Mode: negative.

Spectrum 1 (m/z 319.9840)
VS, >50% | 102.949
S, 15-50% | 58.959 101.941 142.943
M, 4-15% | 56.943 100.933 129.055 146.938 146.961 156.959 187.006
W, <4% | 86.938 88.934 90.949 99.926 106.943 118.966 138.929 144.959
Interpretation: Reads as inorganic or metal-containing ion. CE 50.

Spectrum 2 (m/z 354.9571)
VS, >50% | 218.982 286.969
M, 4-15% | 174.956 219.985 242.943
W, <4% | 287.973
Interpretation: Reads as inorganic or metal-containing ion. CE 10.

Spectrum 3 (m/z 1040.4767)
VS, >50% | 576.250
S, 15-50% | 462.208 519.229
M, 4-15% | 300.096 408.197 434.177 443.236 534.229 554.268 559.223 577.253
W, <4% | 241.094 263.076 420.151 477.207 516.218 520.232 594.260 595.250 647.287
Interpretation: Best ion formula, uncertain: C43H71N9NaO19-. This ion alone may not settle the call. CE 30.

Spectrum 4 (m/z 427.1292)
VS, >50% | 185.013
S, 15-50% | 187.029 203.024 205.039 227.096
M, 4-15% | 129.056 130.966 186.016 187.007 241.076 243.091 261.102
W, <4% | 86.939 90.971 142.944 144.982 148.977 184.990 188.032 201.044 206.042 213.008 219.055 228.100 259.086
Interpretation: Candidate ion formulas, none certain: C17H23N4O7S-, score 0.56. Top candidate: [M-H]- of C17H24N4O7S. If C17H23N4O7S-: fragments: 261.102 C9H17N4O3S-, 243.091 C9H15N4O2S-, 241.076 C9H13N4O2S-, 205.039 C5H9N4O3S-, 187.007 C7H7O4S-, 129.056 C6H9O3-. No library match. CE 50.

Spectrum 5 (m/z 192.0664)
VS, >50% | 192.066 [C10H10NO3- (precursor)]
M, 4-15% | 147.045 [C9H7O2- (loss of CH3NO)]
W, <4% | 91.055 [C7H7- (loss of C3H3NO3)] 102.933 102.948 130.939 146.923 146.938 148.076 [C9H10NO- (loss of CO2)] 172.976
Interpretation: [M-H]- of C10H11NO3; best candidate, uncertain: N-Formyl-phenylalanine, O=CNC(Cc1ccccc1)C(=O)O. CE 10.
Candidates for C10H11NO3 [M-H]-, with the chance of each: N-Formyl-phenylalanine, O=CNC(Cc1ccccc1)C(=O)O (0.52); 3-Methylhippuric acid, Cc1cccc(C(=O)NCC(=O)O)c1 (0.03); none of these (0.45)

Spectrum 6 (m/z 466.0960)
VS, >50% | 466.095 [C19H21ClN5O5S- (precursor)]
S, 15-50% | 386.139 [C19H21ClN5O2- (loss of SO3)]
M, 4-15% | 79.958 354.107 387.141 398.132
W, <4% | 152.996 [C4H6ClO4-] 332.125 [C16H18N3O5- (loss of C3H3ClN2S)] 352.151
Interpretation: Best ion formula, uncertain: C19H21ClN5O5S-. CE 25.
Candidates for C19H22ClN5O5S [M-H]-, with the chance of each: O=c1n(CCCN2CCN(c3ccc(OS(=O)(=O)O)c(Cl)c3)CC2)nc2ccccn12 (in silico) (0.11); none of these (0.89)

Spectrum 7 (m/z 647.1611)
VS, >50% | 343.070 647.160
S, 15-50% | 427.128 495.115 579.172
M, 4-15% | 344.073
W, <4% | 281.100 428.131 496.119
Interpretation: Candidate ion formulas, none certain: C22H35N2O18S-, score 0.09. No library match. CE 10.

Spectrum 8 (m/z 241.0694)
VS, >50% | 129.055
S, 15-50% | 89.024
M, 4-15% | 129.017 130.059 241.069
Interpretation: By mass alone: 129.055 C6H9O3-, 89.024 C3H5O3-. Formula: undetermined. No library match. CE 20.

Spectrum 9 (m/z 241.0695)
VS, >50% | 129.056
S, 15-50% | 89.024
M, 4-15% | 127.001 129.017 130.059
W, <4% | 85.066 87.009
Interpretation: By mass alone: 129.056 C6H9O3-, 89.024 C3H5O3-. Formula: undetermined. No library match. CE 30.

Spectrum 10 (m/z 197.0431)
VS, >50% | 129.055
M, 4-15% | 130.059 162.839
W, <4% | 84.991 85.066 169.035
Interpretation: Reads as inorganic or metal-containing ion. This scan alone may not settle the call. CE 30.

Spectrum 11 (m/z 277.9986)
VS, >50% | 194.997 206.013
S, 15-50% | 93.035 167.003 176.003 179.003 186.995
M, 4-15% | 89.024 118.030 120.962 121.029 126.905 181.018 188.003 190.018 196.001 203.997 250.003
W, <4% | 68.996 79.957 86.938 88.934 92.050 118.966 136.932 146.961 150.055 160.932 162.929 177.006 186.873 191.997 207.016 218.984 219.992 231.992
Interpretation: Precursor loses CO to 250.003. By mass alone: 93.035 C6H5O-, 89.024 C3H5O3-. Candidate ion formulas, none certain: C8H10NO6P2-, score 0.27. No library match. CE 50.

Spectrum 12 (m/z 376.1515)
VS, >50% | 376.151 [C18H22N3O6- (precursor)]
S, 15-50% | 332.125 [C16H18N3O5- (loss of C2H4O)]
W, <4% | 186.056 257.093 275.103 [C14H15N2O4- (loss of C4H7NO2)] 314.114 [C16H16N3O4- (loss of C2H6O2)] 333.128
Interpretation: Best ion formula, uncertain: C18H22N3O6-. CE 10.

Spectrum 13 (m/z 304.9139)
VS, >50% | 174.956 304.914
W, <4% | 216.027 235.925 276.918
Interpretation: Reads as inorganic or metal-containing ion. CE 10.

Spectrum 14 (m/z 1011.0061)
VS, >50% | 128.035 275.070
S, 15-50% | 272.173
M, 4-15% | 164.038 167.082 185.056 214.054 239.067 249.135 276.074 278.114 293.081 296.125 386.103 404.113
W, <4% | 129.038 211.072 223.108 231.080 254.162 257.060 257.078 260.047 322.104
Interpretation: By mass alone: 167.082 C8H11N2O2-, 128.035 C5H6NO3-. Formula: undetermined. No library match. CE 30.

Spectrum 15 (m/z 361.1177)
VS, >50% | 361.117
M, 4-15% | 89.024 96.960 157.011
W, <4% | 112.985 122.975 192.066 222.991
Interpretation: By mass alone: 89.024 C3H5O3-. Candidate ion formulas, none certain: C12H25O10S-, score 0.10. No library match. CE 30.

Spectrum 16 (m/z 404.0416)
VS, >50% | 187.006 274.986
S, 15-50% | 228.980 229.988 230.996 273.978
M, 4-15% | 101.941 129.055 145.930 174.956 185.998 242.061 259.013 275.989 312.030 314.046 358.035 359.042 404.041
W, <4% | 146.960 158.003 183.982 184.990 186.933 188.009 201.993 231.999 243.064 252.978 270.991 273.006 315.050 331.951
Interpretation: Precursor loses CH2O2 to 358.035. Candidate ion formulas, none certain: C13H16N3O8P2-, score 0.57; C13H14N3O10S-, score 0.11. If C13H16N3O8P2-: assigned ions: 358.035 C12H14N3O6P2-, 314.046 C11H14N3O4P2-, 312.030 C11H12N3O4P2-, 273.978 C7H6N3O5P2-, 229.988 C6H6N3O3P2-, 174.956 CH5O6P2-, 129.055 C6H9O3-. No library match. CE 20.

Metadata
Organism listed for the study: Homo sapiens
Dataset: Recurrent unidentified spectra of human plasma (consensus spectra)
